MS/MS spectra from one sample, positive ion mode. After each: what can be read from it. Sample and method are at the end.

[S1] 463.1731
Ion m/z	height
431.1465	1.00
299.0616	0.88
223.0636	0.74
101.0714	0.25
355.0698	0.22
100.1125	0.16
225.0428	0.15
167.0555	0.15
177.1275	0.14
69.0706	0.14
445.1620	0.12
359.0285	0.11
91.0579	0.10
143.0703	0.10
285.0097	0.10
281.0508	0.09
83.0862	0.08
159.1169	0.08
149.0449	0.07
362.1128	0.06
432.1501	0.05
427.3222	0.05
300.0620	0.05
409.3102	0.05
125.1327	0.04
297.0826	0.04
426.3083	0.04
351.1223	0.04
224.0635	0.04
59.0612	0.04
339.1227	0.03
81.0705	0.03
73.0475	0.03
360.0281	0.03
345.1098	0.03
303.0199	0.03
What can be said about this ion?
Losses from the precursor: H2O to 445.1620, CH4O to 431.1465. By mass alone: 159.1169 C12H15+, 101.0714 C4H9N2O+, 100.1125 C6H14N+, 83.0862 C6H11+, 69.0706 C5H9+. RT = 54.3 min

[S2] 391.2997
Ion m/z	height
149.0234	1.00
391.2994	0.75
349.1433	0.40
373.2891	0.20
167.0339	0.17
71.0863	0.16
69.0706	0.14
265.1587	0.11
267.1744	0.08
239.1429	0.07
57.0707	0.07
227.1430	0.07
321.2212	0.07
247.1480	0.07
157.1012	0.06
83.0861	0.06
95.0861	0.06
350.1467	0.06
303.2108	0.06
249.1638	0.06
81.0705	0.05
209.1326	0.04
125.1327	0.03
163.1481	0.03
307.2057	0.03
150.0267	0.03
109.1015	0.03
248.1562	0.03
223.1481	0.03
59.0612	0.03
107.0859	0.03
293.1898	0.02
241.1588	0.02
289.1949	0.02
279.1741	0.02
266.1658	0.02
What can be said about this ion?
Ion formula probably C28H39O+. Another ion of the same compound would help confirm this. Much of the strong signal is not assigned to this ion. RT = 54.5 min

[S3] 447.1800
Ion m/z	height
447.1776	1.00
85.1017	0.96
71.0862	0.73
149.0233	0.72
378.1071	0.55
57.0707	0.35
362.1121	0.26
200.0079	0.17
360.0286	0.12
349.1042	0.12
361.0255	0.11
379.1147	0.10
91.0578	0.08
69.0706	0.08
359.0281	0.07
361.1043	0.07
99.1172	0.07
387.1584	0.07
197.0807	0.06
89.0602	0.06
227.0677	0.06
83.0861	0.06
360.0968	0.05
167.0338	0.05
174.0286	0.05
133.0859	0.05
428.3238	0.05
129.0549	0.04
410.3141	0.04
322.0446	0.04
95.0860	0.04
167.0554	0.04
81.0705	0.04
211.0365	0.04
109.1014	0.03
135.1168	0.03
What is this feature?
By mass alone: 99.1172 C7H15+, 89.0602 C4H9O2+, 85.1017 C6H13+, 83.0861 C6H11+, 71.0862 C5H11+, 69.0706 C5H9+, 57.0707 C4H9+. RT = 54.6 min

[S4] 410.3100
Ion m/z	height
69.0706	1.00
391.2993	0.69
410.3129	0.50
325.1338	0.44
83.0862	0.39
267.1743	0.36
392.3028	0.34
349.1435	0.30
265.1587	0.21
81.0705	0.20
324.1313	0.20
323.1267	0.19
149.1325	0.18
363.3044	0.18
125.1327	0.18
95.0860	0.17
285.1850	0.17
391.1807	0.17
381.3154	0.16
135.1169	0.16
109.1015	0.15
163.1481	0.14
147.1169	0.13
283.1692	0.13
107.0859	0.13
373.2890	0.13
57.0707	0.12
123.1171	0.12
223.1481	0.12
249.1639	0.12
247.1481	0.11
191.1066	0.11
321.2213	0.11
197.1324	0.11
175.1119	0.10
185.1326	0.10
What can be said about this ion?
By mass alone: 163.1481 C12H19+, 149.1325 C11H17+, 147.1169 C11H15+, 135.1169 C10H15+, 125.1327 C9H17+, 123.1171 C9H15+, 109.1015 C8H13+, 107.0859 C8H11+, 95.0860 C7H11+, 83.0862 C6H11+, 81.0705 C6H9+, 69.0706 C5H9+, 57.0707 C4H9+. RT = 54.6 min

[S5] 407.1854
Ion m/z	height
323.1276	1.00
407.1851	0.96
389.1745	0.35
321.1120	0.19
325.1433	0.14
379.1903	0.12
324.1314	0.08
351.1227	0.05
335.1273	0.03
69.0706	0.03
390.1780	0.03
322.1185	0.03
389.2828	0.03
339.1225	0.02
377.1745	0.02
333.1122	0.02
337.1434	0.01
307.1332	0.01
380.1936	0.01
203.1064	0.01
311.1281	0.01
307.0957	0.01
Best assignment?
[M+H]+ of C25H26O5; a weak lead is Shamixanthone, C=C(C)C1COc2c(C)cc3oc4c(CC=C(C)C)ccc(O)c4c(=O)c3c2C1O or something close to it. Confidence 0.51. RT = 54.6 min.
Fragment ions: 321.1120 C20H17O4+ loss of C5H10O; 323.1276 C20H19O4+ loss of C5H8O; 325.1433 C20H21O4+ loss of C5H6O; 351.1227 C21H19O5+ loss of C4H8; 379.1903 C24H27O4+ loss of CO; 389.1745 C25H25O4+ loss of H2O; 407.1851 precursor
Structure candidates for C25H26O5 [M+H]+, most likely first: Shamixanthone, C=C(C)C1COc2c(C)cc3oc4c(CC=C(C)C)ccc(O)c4c(=O)c3c2C1O 0.28; none of these 0.72

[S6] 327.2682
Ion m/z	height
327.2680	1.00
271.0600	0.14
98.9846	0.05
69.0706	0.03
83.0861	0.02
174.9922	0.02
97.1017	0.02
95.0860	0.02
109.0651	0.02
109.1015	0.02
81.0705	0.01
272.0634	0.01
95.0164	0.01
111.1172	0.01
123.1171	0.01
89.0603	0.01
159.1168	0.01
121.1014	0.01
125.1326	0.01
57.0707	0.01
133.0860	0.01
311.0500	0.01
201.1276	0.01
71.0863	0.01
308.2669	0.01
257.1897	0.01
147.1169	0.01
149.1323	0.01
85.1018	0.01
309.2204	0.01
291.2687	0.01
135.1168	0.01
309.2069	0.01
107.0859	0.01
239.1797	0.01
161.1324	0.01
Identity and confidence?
By mass alone: 159.1168 C12H15+, 149.1323 C11H17+, 147.1169 C11H15+, 125.1326 C9H17+, 123.1171 C9H15+, 121.1014 C9H13+, 111.1172 C8H15+, 109.1015 C8H13+, 109.0651 C7H9O+, 97.1017 C7H13+, 95.0860 C7H11+, 89.0603 C4H9O2+, 85.1018 C6H13+, 83.0861 C6H11+, 81.0705 C6H9+, 71.0863 C5H11+, 69.0706 C5H9+, 57.0707 C4H9+. RT = 54.7 min

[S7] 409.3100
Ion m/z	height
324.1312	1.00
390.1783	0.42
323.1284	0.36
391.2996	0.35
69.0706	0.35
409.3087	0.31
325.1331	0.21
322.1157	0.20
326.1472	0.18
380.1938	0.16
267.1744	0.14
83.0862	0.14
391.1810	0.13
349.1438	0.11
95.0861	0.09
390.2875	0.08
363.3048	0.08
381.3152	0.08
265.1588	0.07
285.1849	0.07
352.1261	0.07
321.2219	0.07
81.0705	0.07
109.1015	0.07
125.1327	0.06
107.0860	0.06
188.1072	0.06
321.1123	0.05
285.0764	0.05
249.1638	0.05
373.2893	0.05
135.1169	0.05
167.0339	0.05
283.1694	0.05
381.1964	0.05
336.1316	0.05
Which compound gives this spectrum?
Ion formula probably C28H41O2+. RT = 54.8 min

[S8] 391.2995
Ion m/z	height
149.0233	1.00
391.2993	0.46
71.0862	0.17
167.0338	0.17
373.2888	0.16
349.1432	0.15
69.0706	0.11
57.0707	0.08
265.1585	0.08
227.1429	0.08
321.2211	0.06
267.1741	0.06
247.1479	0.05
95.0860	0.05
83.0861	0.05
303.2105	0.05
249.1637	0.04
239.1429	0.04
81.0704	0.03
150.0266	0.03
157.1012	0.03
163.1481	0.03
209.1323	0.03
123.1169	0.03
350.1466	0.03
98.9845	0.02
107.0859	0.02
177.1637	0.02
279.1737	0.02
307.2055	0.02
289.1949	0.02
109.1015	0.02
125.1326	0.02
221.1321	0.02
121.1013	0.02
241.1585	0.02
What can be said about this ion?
Ion formula probably C28H39O+. Another ion of the same compound would help confirm this. Much of the strong signal is not assigned to this ion. RT = 55.1 min

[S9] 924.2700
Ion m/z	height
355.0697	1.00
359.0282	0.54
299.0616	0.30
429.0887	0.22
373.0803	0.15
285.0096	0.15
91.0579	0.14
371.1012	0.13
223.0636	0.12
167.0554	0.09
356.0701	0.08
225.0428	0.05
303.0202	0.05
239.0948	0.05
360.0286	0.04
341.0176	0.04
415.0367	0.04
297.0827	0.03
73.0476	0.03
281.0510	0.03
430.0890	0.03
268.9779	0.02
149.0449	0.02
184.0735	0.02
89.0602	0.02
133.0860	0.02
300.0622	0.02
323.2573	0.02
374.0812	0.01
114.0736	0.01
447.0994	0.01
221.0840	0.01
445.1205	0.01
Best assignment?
Reads as siloxane background ion. Confidence 0.95. RT = 55.2 min

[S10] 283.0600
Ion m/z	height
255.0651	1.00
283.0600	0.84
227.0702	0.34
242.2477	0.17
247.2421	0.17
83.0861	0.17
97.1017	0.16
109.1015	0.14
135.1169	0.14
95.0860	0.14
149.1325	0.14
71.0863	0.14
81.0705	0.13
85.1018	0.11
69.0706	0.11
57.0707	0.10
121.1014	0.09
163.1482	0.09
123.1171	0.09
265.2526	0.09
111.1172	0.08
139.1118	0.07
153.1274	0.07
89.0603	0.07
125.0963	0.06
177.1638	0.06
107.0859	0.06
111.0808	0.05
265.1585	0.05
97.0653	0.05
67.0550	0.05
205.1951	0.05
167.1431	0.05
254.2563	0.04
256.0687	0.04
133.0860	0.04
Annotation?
Composition C16H11O5+; not identified further. RT = 55.2 min

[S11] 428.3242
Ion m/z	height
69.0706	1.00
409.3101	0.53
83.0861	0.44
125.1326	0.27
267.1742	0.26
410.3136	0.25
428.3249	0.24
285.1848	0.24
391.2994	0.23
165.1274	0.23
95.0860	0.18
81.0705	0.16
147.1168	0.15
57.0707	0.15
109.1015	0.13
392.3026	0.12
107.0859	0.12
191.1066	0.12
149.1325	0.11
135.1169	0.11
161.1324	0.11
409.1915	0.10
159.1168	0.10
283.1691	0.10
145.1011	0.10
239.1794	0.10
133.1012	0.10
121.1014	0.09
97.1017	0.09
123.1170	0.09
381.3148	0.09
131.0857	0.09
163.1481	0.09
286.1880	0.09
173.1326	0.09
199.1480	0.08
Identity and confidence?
Ion formula probably C28H43O3+. What was isolated is the M+1 isotope of that ion. Confidence 0.79. RT = 55.3 min

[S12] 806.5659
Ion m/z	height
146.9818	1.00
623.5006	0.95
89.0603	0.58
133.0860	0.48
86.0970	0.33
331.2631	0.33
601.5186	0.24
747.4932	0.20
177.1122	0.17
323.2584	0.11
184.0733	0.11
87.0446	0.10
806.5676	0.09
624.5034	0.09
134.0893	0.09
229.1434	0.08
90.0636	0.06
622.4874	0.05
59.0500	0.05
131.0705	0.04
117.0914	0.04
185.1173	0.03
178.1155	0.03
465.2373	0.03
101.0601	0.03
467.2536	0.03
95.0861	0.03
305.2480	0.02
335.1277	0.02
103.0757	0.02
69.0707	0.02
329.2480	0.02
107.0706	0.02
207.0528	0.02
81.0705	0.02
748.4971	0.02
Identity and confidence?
Tentatively the lipid PC O-36:4;O (C44H82NO8P, [M+Na]+). Confidence 0.58. RT = 55.4 min.
Fragment ions: 59.0500 C3H7O+; 86.0970 C5H12N+; 87.0446 C4H7O2+; 131.0705 C6H11O3+; 146.9818 C2H5NaO4P+; 229.1434 C12H21O4+; 323.2584 C20H35O3+; 747.4932 C41H73NaO8P+ loss of C3H9N; 806.5676 precursor

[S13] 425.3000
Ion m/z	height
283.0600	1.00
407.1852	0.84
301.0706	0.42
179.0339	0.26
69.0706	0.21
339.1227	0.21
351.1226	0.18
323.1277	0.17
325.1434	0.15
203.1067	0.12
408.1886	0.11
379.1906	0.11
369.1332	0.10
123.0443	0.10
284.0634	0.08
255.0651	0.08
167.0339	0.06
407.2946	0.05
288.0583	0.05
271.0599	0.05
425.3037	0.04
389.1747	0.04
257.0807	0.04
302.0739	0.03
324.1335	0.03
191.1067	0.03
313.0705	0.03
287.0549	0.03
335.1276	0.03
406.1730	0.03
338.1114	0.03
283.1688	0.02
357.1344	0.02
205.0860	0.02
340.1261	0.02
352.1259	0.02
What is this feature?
By mass alone: 123.0443 C7H7O2+, 69.0706 C5H9+. RT = 55.4 min

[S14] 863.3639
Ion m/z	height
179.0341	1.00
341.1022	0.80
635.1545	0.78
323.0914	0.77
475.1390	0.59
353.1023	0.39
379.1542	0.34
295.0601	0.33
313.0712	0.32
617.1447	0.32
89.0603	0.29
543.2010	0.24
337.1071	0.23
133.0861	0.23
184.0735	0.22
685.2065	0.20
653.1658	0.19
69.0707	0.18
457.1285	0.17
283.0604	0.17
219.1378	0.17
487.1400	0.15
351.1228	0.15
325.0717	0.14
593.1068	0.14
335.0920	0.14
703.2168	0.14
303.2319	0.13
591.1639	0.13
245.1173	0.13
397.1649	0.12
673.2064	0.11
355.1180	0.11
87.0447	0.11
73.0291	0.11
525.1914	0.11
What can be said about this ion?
By mass alone: 89.0603 C4H9O2+, 87.0447 C4H7O2+, 73.0291 C3H5O2+, 69.0707 C5H9+. Possible markers: 89.0603 (polyethylene glycol unit). RT = 55.5 min

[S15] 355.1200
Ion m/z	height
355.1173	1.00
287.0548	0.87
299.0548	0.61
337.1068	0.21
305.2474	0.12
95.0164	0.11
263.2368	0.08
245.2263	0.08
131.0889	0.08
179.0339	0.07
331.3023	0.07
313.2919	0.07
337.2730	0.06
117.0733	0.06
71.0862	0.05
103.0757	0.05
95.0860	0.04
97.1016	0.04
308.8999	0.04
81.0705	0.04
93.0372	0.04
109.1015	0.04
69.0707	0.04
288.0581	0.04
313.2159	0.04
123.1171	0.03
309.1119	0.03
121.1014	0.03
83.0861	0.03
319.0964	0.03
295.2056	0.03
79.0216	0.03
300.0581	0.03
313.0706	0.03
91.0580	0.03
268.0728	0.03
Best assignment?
By mass alone: 103.0757 C5H11O2+, 97.1016 C7H13+, 95.0860 C7H11+, 71.0862 C5H11+. RT = 55.5 min

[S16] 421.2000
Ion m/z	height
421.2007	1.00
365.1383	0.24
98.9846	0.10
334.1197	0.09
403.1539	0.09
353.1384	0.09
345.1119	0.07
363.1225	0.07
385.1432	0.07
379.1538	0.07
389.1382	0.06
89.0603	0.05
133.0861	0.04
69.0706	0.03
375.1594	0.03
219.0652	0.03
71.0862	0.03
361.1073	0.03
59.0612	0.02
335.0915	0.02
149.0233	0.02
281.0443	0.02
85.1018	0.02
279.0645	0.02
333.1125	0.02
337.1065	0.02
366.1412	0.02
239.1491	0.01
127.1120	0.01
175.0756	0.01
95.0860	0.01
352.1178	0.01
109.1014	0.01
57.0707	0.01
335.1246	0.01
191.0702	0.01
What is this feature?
Losses from the precursor: C3H6 to 379.1538, C2H6O to 375.1594, C4H8 to 365.1383, C5H8 to 353.1384. By mass alone: 109.1014 C8H13+, 95.0860 C7H11+, 89.0603 C4H9O2+, 85.1018 C6H13+, 71.0862 C5H11+, 69.0706 C5H9+, 59.0612 C2H7N2+. Possible markers: 89.0603 (polyethylene glycol unit). Candidate ion formulas, none certain: C24H30NaO5+ (71% of fragment height). RT = 55.5 min

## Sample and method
Species: Aspergillus nidulans
MS platform: Q Exactive
Preparation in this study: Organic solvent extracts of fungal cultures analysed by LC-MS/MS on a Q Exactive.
Strain: FGSC A4
Extract: organic solvent extract
Genotype: wild type
Project: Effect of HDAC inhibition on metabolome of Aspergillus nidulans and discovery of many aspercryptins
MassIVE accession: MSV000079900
